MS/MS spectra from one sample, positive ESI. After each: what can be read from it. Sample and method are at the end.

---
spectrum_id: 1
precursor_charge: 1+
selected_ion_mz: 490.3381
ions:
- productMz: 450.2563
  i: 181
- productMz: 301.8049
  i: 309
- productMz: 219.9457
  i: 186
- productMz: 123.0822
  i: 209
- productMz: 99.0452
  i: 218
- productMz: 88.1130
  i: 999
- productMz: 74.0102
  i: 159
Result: Fragments with one fitting formula: 99.0452 C5H7O2+, 88.1130 C5H14N+. Elutes at 0.7 min. CE 40.

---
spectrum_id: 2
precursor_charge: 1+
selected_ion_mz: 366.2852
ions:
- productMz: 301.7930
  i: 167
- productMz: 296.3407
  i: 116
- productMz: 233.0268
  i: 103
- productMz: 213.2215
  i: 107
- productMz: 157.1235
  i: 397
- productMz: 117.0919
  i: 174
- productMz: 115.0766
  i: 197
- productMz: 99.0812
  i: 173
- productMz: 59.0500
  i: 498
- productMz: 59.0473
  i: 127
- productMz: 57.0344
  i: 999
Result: Likely formula C18H36O6 ([M+NH4]+, ion C18H40NO6+). This scan alone may not settle the call. Elutes at 0.7 min. CE 40.
Fragment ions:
157.1235 C9H17O2+
117.0919 C6H13O2+
115.0766 C6H11O2+
99.0812 C6H11O+
59.0500 C3H7O+
57.0344 C3H5O+
Candidates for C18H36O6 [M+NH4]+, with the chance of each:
C=CCOCC(C)OCC(C)OCC(C)OCC(C)OCC(C)O 0.34
C=CCOC(C)COC(C)COC(C)COC(C)COC(C)CO 0.15
CC1COC(C)COC(C)COC(C)COC(C)COC(C)CO1 0.15
not listed 0.36

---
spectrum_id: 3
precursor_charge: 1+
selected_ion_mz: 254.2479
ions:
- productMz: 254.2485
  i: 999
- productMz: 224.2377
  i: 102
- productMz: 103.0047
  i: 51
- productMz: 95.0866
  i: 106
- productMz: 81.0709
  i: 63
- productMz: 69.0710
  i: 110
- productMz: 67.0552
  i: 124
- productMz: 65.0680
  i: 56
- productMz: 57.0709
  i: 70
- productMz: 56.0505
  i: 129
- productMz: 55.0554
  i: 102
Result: Likely formula C16H31NO ([M+H]+, ion C16H32NO+). Elutes at 0.9 min. CE 40.
Fragment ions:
254.2485 precursor
95.0866 C7H11+
81.0709 C6H9+
69.0710 C5H9+
67.0552 C5H7+
57.0709 C4H9+
56.0505 C3H6N+
55.0554 C4H7+

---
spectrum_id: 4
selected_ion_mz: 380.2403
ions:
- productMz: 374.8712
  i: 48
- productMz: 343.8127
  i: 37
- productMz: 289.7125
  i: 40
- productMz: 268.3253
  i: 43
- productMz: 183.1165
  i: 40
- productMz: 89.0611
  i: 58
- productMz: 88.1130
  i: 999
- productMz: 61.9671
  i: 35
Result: Fragments with one fitting formula: 88.1130 C5H14N+. Ranked ion formulas (unconfirmed): C25H34NS+, score 0.15. Elutes at 0.9 min. CE 40.

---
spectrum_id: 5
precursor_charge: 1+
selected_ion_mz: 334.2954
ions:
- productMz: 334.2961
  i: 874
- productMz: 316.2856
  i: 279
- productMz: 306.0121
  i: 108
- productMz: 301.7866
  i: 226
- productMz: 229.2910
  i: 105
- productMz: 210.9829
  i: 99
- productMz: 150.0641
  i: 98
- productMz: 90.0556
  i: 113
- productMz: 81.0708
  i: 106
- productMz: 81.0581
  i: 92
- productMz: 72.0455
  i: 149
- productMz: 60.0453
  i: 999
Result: Likely formula C18H39NO4 ([M+H]+, ion C18H40NO4+). Elutes at 0.9 min. CE 40.
Fragment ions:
334.2961 precursor
316.2856 C18H38NO3+
90.0556 C3H8NO2+
81.0708 C6H9+
72.0455 C3H6NO+
60.0453 C2H6NO+

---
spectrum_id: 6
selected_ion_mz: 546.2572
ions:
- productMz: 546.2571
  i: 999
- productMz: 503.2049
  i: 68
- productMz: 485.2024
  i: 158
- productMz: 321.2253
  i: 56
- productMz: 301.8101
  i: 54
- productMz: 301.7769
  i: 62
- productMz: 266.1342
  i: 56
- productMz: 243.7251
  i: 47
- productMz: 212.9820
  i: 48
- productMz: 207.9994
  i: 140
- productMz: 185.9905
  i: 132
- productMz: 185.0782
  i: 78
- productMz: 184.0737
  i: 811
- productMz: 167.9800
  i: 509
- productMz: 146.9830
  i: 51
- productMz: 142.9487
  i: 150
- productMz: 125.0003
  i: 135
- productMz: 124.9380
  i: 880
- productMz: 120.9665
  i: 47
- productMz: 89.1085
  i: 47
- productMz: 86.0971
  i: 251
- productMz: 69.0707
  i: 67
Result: Fragments with one fitting formula: 86.0971 C5H12N+, 69.0707 C5H9+. Elutes at 1.1 min. CE 40.

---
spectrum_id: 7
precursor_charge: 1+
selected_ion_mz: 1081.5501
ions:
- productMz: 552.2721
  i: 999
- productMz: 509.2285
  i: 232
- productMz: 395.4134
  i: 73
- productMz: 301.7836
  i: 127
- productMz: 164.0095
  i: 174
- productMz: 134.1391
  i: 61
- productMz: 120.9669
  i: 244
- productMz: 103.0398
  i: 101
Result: Tentative composition C52H88N2NaO16P2+. This ion alone may not settle the call. Some main peaks are unassigned, so the spectrum may be mixed. Elutes at 1.3 min. CE 40.

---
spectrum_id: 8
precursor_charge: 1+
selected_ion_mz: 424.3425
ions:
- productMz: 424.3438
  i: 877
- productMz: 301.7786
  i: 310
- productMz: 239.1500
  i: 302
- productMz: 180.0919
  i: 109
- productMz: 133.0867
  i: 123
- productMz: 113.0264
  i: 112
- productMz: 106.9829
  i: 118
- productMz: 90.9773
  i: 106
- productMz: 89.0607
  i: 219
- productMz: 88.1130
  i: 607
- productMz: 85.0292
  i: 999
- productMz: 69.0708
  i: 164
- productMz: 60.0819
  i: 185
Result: Ion formula C25H46NO4+; adduct and structure open. This scan alone may not settle the call. Elutes at 1.4 min. CE 40.
Fragment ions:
424.3438 precursor
88.1130 C5H14N+
85.0292 C4H5O2+
69.0708 C5H9+
60.0819 C3H10N+

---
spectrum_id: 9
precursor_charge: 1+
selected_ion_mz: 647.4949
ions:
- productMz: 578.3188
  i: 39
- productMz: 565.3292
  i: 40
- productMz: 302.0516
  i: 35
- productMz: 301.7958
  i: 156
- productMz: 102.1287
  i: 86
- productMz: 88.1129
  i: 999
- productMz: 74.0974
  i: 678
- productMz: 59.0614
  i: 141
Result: Fragments with one fitting formula: 102.1287 C6H16N+, 88.1129 C5H14N+, 74.0974 C4H12N+. Elutes at 1.5 min. CE 40.

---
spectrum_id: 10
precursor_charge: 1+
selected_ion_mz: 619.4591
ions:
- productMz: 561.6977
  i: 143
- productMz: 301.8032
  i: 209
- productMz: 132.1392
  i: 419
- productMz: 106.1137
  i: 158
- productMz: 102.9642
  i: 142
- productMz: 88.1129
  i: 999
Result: Fragments with one fitting formula: 132.1392 C7H18NO+, 88.1129 C5H14N+. Elutes at 1.5 min. CE 40.

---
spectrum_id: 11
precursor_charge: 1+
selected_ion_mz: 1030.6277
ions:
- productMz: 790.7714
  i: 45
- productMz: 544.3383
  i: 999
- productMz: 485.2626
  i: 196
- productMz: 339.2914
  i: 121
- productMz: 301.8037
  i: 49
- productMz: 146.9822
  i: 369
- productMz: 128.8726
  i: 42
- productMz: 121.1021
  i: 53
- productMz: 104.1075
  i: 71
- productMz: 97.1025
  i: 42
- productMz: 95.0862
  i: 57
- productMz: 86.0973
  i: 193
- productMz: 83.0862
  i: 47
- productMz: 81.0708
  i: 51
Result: Fragments with one fitting formula: 121.1021 C9H13+, 104.1075 C5H14NO+, 95.0862 C7H11+, 86.0973 C5H12N+, 81.0708 C6H9+. Elutes at 1.5 min. CE 40.

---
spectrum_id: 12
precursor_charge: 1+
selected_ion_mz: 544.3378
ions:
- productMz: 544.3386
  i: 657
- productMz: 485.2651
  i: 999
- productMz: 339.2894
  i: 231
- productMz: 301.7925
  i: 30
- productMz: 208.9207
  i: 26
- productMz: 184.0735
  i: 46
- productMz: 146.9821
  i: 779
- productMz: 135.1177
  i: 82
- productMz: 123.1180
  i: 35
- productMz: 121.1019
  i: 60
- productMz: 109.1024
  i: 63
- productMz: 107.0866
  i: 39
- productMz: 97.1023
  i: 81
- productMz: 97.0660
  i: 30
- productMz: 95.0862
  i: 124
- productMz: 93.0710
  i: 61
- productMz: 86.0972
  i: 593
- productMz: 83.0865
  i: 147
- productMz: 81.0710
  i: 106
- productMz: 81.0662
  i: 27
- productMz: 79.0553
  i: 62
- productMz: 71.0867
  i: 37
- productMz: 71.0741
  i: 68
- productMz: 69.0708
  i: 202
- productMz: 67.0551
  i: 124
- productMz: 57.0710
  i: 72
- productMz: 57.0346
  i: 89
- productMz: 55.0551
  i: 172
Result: Ion formula C26H52NNaO7P+; adduct and structure open. Elutes at 1.5 min. CE 40.
Fragment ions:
544.3386 precursor
339.2894 C19H40NaO3+
146.9821 C2H5NaO4P+
135.1177 C10H15+
121.1019 C9H13+
109.1024 C8H13+
97.1023 C7H13+
95.0862 C7H11+
93.0710 C7H9+
86.0972 C5H12N+
83.0865 C6H11+
81.0710 C6H9+
79.0553 C6H7+
69.0708 C5H9+
67.0551 C5H7+
57.0710 C4H9+
57.0346 C3H5O+
55.0551 C4H7+

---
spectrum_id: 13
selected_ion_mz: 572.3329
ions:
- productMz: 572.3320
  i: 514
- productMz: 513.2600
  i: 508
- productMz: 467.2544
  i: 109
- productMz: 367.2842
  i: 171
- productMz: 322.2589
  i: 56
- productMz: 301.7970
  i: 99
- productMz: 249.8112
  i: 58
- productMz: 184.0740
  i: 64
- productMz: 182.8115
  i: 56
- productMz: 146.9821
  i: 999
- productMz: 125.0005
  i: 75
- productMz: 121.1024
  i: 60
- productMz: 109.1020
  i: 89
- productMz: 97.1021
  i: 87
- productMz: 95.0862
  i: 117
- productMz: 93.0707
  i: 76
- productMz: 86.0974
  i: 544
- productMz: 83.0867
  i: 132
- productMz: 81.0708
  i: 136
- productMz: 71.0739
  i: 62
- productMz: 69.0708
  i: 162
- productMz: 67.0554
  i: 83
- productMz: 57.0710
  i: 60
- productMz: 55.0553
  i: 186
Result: Fragments with one fitting formula: 121.1024 C9H13+, 109.1020 C8H13+, 97.1021 C7H13+, 95.0862 C7H11+, 93.0707 C7H9+, 86.0974 C5H12N+, 81.0708 C6H9+, 69.0708 C5H9+. Elutes at 1.7 min. CE 40.

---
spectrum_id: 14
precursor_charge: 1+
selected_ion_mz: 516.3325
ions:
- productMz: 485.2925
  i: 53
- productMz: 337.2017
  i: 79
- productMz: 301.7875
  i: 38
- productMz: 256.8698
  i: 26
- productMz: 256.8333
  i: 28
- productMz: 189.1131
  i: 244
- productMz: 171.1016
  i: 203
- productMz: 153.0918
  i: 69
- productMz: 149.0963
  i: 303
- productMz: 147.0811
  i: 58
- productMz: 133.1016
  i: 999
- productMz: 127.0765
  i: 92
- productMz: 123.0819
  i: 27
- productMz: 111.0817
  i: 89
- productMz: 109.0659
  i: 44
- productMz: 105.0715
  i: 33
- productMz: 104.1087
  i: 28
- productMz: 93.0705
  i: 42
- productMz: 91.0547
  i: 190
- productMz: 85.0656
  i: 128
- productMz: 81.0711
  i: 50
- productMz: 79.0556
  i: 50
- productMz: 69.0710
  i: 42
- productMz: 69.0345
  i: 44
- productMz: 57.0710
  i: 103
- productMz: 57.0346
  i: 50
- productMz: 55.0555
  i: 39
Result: Likely formula C30H42O6 ([M+NH4]+, ion C30H46NO6+). Elutes at 2.0 min. CE 40.
Fragment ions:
485.2925 C29H41O6+
189.1131 C9H17O4+
153.0918 C9H13O2+
149.0963 C10H13O+
147.0811 C10H11O+
133.1016 C10H13+
127.0765 C7H11O2+
111.0817 C7H11O+
109.0659 C7H9O+
93.0705 C7H9+
91.0547 C7H7+
85.0656 C5H9O+
81.0711 C6H9+
79.0556 C6H7+
69.0710 C5H9+
69.0345 C4H5O+
57.0710 C4H9+
57.0346 C3H5O+

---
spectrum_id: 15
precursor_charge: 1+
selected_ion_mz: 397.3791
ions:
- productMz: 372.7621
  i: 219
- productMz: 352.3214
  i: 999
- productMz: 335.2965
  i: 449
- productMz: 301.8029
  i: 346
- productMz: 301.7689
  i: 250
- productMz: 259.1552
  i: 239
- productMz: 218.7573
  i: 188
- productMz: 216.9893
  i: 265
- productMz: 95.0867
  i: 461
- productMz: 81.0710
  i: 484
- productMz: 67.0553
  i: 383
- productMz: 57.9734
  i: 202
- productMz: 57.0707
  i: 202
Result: Tentative composition C24H49N2O2+. This scan alone may not settle the call. Elutes at 2.1 min. CE 40.

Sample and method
Organism: Homo sapiens
Mass spectrometer: Thermo Q Exactive HF hybrid Orbitrap
This injection: treatment: mock infection (DMEM only); material: A549 cells; strain: A549; time: 4 days
Data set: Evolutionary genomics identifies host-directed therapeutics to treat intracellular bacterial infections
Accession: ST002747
